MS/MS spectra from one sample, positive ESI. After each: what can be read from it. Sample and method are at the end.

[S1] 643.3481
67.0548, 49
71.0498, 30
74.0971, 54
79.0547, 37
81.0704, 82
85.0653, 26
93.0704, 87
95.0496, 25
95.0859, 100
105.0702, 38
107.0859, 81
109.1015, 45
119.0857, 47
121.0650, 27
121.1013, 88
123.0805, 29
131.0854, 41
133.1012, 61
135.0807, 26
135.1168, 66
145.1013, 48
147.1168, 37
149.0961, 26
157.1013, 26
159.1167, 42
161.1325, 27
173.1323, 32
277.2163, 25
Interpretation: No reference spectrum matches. Formula: undetermined. Small ions: 173.1323 C13H17+, 119.0857 C9H11+, 109.1015 C8H13+, 107.0859 C8H11+, 105.0702 C8H9+, 95.0859 C7H11+, 93.0704 C7H9+, 79.0547 C6H7+. Observed at 6.7 min.

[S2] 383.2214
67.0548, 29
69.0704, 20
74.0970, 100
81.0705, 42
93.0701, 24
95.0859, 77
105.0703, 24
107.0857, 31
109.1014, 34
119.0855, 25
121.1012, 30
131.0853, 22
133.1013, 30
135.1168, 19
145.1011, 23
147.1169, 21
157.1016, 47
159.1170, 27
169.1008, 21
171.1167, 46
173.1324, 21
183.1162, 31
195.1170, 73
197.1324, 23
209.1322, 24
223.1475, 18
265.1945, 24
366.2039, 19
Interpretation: Peaks explained: 195.1170 C15H15+, 95.0859 C7H11+. Best ion formula, uncertain: C24H31O4+. Observed at 6.7 min.

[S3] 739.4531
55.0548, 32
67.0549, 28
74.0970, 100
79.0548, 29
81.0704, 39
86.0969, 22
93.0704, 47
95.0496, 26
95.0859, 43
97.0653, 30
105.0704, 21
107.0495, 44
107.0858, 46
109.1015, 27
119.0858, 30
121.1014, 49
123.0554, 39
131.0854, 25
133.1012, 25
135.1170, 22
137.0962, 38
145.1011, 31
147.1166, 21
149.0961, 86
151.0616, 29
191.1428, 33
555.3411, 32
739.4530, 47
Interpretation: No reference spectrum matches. Formula: undetermined. Small ions: 149.0961 C10H13O+, 137.0962 C9H13O+, 123.0554 C6H7N2O+, 107.0858 C8H11+, 107.0495 C7H7O+, 95.0859 C7H11+, 93.0704 C7H9+, 81.0704 C6H9+. Observed at 6.7 min.

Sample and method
Source given for the study: environmental samples
Instrument: Q Exactive HF
Study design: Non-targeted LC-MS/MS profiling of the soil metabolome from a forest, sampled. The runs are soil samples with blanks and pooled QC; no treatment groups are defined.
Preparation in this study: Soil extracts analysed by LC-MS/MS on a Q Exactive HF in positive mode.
Material: forest soil
Method: positive mode LC-MS/MS, Q Exactive HF
Setting: forest
Title: Tuebingen Forest Soil Meta-Metabolome
